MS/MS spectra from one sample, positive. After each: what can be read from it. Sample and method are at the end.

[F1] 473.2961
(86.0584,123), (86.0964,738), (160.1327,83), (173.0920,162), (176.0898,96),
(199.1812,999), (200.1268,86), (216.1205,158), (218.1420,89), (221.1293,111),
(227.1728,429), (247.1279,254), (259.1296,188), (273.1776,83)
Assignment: Ion C22H41N4O7+, likely [M+H]+ of C22H40N4O7; structure open. It comes off at 3.5 min.
Assigned peaks: 259.1296 C11H19N2O5+; 247.1279 C10H19N2O5+; 173.0920 C7H13N2O3+; 160.1327 C8H18NO2+; 86.0964 C5H12N+

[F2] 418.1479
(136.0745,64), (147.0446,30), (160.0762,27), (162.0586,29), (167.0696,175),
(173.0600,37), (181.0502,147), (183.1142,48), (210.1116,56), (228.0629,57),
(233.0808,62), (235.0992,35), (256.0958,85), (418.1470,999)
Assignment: Losses from the precursor: C6H10O5 to 256.0958. It comes off at 4.2 min.

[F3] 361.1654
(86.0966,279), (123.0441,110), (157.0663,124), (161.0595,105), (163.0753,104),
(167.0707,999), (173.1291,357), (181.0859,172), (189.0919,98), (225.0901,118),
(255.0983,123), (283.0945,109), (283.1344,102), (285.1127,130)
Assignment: Fragments with one fitting formula: 167.0707 C9H11O3+, 123.0441 C7H7O2+, 86.0966 C5H12N+. Commonly read as 86.0966 (leucine or isoleucine immonium), though other structures fit. It comes off at 4.3 min.

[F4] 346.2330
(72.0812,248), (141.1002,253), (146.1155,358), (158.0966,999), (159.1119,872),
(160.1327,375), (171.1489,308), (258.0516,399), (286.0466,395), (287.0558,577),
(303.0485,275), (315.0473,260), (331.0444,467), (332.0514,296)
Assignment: Fragments with one fitting formula: 158.0966 C11H12N+, 72.0812 C4H10N+. It comes off at 4.1 min.

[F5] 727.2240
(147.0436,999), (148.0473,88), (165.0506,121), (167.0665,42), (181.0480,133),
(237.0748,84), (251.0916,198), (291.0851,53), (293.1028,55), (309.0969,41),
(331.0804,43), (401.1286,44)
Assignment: Ion C36H39O16+, likely [M+H]+ of C36H38O16; structure open. It comes off at 4.5 min.
Assigned peaks: 401.1286 C14H25O13+; 331.0804 C17H15O7+; 309.0969 C15H17O7+; 293.1028 C15H17O6+; 291.0851 C15H15O6+; 251.0916 C13H15O5+; 237.0748 C12H13O5+; 147.0436 C9H7O2+

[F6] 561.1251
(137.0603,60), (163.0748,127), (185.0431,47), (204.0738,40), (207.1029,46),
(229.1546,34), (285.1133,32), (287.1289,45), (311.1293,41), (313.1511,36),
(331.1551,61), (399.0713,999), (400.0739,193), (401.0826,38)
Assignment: Best ion formula, uncertain: C26H25O14+. It comes off at 3.6 min.
Assigned peaks: 399.0713 C20H15O9+; 185.0431 C8H9O5+; 163.0748 C10H11O2+; 137.0603 C8H9O2+
Chance of each structure for C26H24O14 [M+H]+: COc1cc(-c2oc3cc(=O)cc4oc(O)c(C=O)c(c2OC2OC(CO)C(O)C(O)C2O)c43)cc(OC)c1O, p=0.43; COc1cc(-c2oc3cc(=O)cc4oc(C(=O)O)cc(c2OC2OC(CO)C(O)C(O)C2O)c43)cc(OC)c1O, p=0.14; not listed, p=0.43

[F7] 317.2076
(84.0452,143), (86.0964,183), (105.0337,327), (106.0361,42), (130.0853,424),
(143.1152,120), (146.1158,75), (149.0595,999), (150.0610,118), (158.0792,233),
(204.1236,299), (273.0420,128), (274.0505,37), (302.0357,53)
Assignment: Ion C15H29N2O5+, likely [M+H]+ of C15H28N2O5; structure open. It comes off at 4.0 min.
Assigned peaks: 204.1236 C9H18NO4+; 149.0595 C9H9O2+; 130.0853 C6H12NO2+; 105.0337 C7H5O+; 86.0964 C5H12N+
Chance of each structure for C15H28N2O5 [M+H]+: CCOC(=O)CCC(NC(=O)C(N)CC(C)C)C(=O)OCC, p=0.18; not listed, p=0.82

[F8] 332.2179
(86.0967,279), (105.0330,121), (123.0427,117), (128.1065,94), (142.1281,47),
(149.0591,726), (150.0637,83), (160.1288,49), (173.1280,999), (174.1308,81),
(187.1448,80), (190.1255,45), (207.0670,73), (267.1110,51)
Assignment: Ion C15H30N3O5+, likely [M+H]+ of C15H29N3O5; structure open. A better scan would help confirm this. It comes off at 3.4 min.
Assigned peaks: 173.1280 C8H17N2O2+; 149.0591 C9H9O2+; 128.1065 C7H14NO+; 123.0427 C5H5N3O+•; 105.0330 C7H5O+; 86.0967 C5H12N+
Chance of each structure for C15H29N3O5 [M+H]+: Ser-Leu-Leu, CC(C)CC(NC(=O)C(CC(C)C)NC(=O)C(N)CO)C(=O)O, p=0.14; Ser-Ile-Leu, CCC(C)C(NC(=O)C(N)CO)C(=O)NC(CC(C)C)C(=O)O, p=0.04; Ser-Leu-Ile, CCC(C)C(NC(=O)C(CC(C)C)NC(=O)C(N)CO)C(=O)O, p=0.04; Ser-Ile-Ile, CCC(C)C(NC(=O)C(NC(=O)C(N)CO)C(C)CC)C(=O)O, p=0.03; not listed, p=0.75

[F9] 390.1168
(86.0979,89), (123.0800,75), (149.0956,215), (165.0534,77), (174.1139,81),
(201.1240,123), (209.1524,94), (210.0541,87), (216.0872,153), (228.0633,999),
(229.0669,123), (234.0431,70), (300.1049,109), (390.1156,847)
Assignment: Ion C17H21NNaO8+, likely [M+Na]+ of C17H21NO8; structure open. It comes off at 3.3 min.
Assigned peaks: 390.1156 precursor; 228.0633 C11H11NNaO3+; 216.0872 C9H14NO5+; 210.0541 C13H8NO2+; 201.1240 C12H18NaO+; 165.0534 C9H9O3+; 149.0956 C10H13O+; 123.0800 C8H11O+
Chance of each structure for C17H21NO8 [M+Na]+: O=C(O)C(Cc1c[nH]c2ccccc12)OC1OC(CO)C(O)C(O)C1O (in silico), p=0.15; not listed, p=0.85

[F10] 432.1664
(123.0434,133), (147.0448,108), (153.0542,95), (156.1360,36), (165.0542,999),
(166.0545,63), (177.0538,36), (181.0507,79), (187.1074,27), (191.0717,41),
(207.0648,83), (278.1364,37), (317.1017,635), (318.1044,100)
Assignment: Best ion formula, uncertain: C22H26NO8+. It comes off at 3.3 min.
Assigned peaks: 317.1017 C17H17O6+; 207.0648 C11H11O4+; 165.0542 C9H9O3+; 153.0542 C8H9O3+; 123.0434 C7H7O2+

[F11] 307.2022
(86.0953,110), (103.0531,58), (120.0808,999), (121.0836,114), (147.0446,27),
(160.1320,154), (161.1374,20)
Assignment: Ion C17H27N2O3+, likely [M+H]+ of C17H26N2O3; structure open. A better scan would help confirm this. It comes off at 4.5 min.
Assigned peaks: 160.1320 C8H18NO2+; 120.0808 C8H10N+; 103.0531 C8H7+; 86.0953 C5H12N+
Chance of each structure for C17H26N2O3 [M+H]+: CCOC(=O)C(Cc1ccccc1)NC(=O)C(N)CC(C)C, p=0.06; CCOC(=O)C(Cc1ccccc1)NC(=O)C(N)C(C)CC (in silico), p=0.05; not listed, p=0.89

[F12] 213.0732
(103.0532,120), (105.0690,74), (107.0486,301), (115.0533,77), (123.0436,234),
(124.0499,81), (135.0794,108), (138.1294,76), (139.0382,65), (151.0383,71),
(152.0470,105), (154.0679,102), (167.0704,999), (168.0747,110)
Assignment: Fragments with one fitting formula: 115.0533 C9H7+, 105.0690 C8H9+, 103.0532 C8H7+. It comes off at 3.4 min.

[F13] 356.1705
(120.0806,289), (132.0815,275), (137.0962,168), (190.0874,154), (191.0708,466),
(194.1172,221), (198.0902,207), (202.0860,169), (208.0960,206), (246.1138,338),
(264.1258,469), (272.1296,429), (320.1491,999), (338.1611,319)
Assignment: Losses from the precursor: 2 H2O to 320.1491, C6H10O5 to 194.1172. Fragments with one fitting formula: 137.0962 C9H13O+, 120.0806 C8H10N+. Commonly read as 120.0806 (phenylalanine immonium), though other structures fit. It comes off at 3.3 min.

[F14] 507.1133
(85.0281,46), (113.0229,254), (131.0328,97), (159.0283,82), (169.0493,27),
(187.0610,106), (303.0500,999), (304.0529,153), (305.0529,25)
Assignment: Tentatively CCOC(=O)C1OC(Oc2c(-c3ccc(O)c(O)c3)oc3cc(O)cc(O)c3c2=O)C(O)C(O)C1O or a related isomer (C23H22O13, [M+H]+). Class: Flavonoids. It comes off at 4.3 min.
Assigned peaks: 303.0500 C15H11O7+; 159.0283 C6H7O5+; 131.0328 C5H7O4+; 113.0229 C5H5O3+; 85.0281 C4H5O2+
Chance of each structure for C23H22O13 [M+H]+: CCOC(=O)C1OC(Oc2c(-c3ccc(O)c(O)c3)oc3cc(O)cc(O)c3c2=O)C(O)C(O)C1O, p=0.25; not listed, p=0.75

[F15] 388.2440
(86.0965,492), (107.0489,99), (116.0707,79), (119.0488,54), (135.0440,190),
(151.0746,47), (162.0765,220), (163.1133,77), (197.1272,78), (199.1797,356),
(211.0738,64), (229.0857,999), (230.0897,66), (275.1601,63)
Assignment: Fragments with one fitting formula: 116.0707 C5H10NO2+, 107.0489 C7H7O+, 86.0965 C5H12N+. Commonly read as 86.0965 (leucine or isoleucine immonium), though other structures fit. It comes off at 3.7 min.

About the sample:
Source given for the study: food metagenome
Mass spectrometer: maXis
Preparation in this study: Standard global foodomics ethanol extraction; C18 reversed-phase UHPLC; Bruker maXis Impact QTOF, positive polarity LC-MS/MS.
Study design: A survey of commercially available and homemade beverages (beer, wine, spirits, coffee, tea, milk, juices, soda, kombucha) profiled by untargeted LC-MS/MS for a global foodomics reference. Samples are different beverage types without designed replicates or interventions.
Method: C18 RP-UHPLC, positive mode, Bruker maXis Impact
Material: red wine
Beverage category: red wine
Extract: ethanol extraction
Dataset: GFOP beverage
Accession: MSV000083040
